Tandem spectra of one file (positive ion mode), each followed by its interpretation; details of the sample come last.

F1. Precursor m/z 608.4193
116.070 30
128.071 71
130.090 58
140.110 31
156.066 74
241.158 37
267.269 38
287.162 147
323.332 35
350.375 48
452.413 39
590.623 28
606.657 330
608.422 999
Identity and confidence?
Best ion formula, uncertain: C36H60NNaO3P+. This ion alone may not settle the call. Observed at 9.7 min.

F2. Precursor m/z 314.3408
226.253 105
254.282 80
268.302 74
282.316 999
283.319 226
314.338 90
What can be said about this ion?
Best ion formula, uncertain: C20H44NO+. A better scan would help confirm this. Confidence 0.80. Observed at 9.7 min.
Peaks:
- 282.316 C19H40N+ loss of CH4O
- 268.302 C18H38N+ loss of C2H6O
- 226.253 C15H32N+ loss of C5H12O

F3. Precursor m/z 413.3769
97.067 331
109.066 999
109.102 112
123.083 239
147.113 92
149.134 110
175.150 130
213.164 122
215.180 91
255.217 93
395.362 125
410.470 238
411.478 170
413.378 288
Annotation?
Composition C29H49O+; not identified further. Observed at 9.8 min.

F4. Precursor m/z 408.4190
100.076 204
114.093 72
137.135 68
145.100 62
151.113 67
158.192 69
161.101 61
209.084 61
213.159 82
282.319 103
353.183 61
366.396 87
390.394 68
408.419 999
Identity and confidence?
Best ion formula, uncertain: C27H54NO+. A better scan would help confirm this. Observed at 9.8 min.

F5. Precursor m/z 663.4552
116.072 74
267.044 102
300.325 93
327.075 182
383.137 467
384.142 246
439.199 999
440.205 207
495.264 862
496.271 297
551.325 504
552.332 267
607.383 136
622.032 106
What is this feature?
Composition C42H64O4P+; not identified further. A better scan would help confirm this. Observed at 9.9 min.

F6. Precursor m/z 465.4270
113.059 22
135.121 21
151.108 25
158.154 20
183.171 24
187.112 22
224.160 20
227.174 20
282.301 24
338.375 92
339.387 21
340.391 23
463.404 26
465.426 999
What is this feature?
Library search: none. No formula scored well. Low-mass fragments fit 151.108 C5H15N2O3+. Observed at 9.9 min.

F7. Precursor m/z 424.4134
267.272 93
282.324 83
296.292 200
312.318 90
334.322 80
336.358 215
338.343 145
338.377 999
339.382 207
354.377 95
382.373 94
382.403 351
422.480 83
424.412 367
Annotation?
Best ion formula, uncertain: C27H54NO2+. A better scan would help confirm this. Observed at 10.0 min.

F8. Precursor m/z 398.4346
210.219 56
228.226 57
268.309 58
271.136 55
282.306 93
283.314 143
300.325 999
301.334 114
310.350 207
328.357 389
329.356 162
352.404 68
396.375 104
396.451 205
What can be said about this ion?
Best ion formula, uncertain: C26H56NO+. A better scan would help confirm this. Confidence 0.81. Observed at 10.0 min.
Peaks:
- 328.357 C21H46NO+ loss of C5H10
- 310.350 C21H44N+ loss of C5H12O
- 300.325 C19H42NO+ loss of C7H14

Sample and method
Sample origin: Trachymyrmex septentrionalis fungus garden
MS platform: maXis
Material: fungus garden
Method: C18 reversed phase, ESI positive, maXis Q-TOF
Extract: dichloromethane:methanol 2:1
Data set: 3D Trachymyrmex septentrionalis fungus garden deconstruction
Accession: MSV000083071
